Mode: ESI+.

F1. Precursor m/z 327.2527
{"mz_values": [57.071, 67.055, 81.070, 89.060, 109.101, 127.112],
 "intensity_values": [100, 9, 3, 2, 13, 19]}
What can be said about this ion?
Low-mass fragments fit 127.112 C8H15O+, 109.101 C8H13+, 67.055 C5H7+. No confident formula. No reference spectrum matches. Observed at 6.9 min.

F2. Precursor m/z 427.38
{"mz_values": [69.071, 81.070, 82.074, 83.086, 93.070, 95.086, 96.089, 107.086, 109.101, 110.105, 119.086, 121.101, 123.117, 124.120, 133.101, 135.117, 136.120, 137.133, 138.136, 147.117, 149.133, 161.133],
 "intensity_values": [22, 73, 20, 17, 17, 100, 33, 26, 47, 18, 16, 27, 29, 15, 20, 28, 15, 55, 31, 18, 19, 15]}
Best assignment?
Low-mass fragments fit 161.133 C12H17+, 149.133 C11H17+, 147.117 C11H15+, 137.133 C10H17+, 135.117 C10H15+, 133.101 C10H13+, 123.117 C9H15+, 121.101 C9H13+, 119.086 C9H11+, 109.101 C8H13+, 107.086 C8H11+, 95.086 C7H11+, 93.070 C7H9+, 83.086 C6H11+, 81.070 C6H9+, 69.071 C5H9+. No confident formula. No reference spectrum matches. Observed at 6.9 min.

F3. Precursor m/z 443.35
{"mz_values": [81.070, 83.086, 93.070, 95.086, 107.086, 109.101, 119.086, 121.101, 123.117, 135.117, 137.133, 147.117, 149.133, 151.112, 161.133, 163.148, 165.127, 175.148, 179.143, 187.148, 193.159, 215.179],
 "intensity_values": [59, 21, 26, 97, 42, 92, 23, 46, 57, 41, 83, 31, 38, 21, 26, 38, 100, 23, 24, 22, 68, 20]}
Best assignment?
Low-mass fragments fit 165.127 C11H17O+, 163.148 C12H19+, 161.133 C12H17+, 151.112 C10H15O+, 149.133 C11H17+, 147.117 C11H15+, 137.133 C10H17+, 135.117 C10H15+, 123.117 C9H15+, 121.101 C9H13+, 119.086 C9H11+, 109.101 C8H13+, 107.086 C8H11+, 95.086 C7H11+, 93.070 C7H9+, 83.086 C6H11+, 81.070 C6H9+. No confident formula. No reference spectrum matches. Observed at 6.9 min.

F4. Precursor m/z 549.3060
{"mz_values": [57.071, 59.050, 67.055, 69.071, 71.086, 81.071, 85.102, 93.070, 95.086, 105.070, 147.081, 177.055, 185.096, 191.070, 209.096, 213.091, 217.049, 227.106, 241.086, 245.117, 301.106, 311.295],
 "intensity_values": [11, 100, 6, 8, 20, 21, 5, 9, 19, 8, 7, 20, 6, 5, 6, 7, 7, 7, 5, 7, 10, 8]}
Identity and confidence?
Low-mass fragments fit 105.070 C8H9+, 95.086 C7H11+, 93.070 C7H9+, 85.102 C6H13+, 81.071 C6H9+, 71.086 C5H11+, 67.055 C5H7+. No confident formula. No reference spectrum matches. Observed at 6.9 min.

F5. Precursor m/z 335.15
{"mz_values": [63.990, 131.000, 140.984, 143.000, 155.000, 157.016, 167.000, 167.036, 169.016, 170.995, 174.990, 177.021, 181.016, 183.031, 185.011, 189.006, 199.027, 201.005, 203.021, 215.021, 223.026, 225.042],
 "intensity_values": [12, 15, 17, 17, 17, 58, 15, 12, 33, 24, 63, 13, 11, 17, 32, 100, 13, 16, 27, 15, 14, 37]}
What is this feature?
Reads as nickel adduct ion (NiC16H27N3O+). Observed at 6.9 min.

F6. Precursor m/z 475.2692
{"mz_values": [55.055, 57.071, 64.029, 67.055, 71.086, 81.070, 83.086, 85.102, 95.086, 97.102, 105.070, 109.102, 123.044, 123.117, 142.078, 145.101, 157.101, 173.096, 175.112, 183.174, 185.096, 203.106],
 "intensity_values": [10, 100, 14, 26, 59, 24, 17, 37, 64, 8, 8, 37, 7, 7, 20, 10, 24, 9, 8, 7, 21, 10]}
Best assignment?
Low-mass fragments fit 157.101 C12H13+, 145.101 C11H13+, 123.117 C9H15+, 123.044 C7H7O2+, 109.102 C8H13+, 105.070 C8H9+, 97.102 C7H13+, 95.086 C7H11+, 85.102 C6H13+, 83.086 C6H11+, 81.070 C6H9+, 71.086 C5H11+, 67.055 C5H7+. No confident formula. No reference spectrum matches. Observed at 6.9 min.

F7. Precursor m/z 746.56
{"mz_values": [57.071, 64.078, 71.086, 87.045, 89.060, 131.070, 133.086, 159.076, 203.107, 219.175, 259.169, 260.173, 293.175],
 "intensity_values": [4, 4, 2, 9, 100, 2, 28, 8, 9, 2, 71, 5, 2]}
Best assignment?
Low-mass fragments fit 159.076 C6H11N2O3+, 133.086 C6H13O3+, 89.060 C4H9O2+, 87.045 C4H7O2+. Often a marker: 133.086 (polyethylene glycol unit), 89.060 (polyethylene glycol unit); isomers are possible. No confident formula. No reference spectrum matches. Observed at 6.9 min.

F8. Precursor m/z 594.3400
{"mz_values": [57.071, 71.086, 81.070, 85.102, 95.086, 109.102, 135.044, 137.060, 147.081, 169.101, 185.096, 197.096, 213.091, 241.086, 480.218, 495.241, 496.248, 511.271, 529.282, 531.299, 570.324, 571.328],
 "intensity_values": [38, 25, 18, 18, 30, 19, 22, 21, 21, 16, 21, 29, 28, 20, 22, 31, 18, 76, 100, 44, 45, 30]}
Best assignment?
Low-mass fragments fit 169.101 C13H13+, 109.102 C8H13+, 95.086 C7H11+, 85.102 C6H13+, 81.070 C6H9+, 71.086 C5H11+. No confident formula. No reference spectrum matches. Observed at 6.9 min.

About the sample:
Source: Euphorbiaceae
MS platform: Q-Exactive Plus
Preparation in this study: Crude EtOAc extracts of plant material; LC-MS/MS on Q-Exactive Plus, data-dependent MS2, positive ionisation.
Sample: setting: New Caledonia; material: plant crude extract; extract: ethyl acetate; method: Q-Exactive Plus, ddMS2, positive mode
Data set: New Caledonian Euphorbiaceae part2
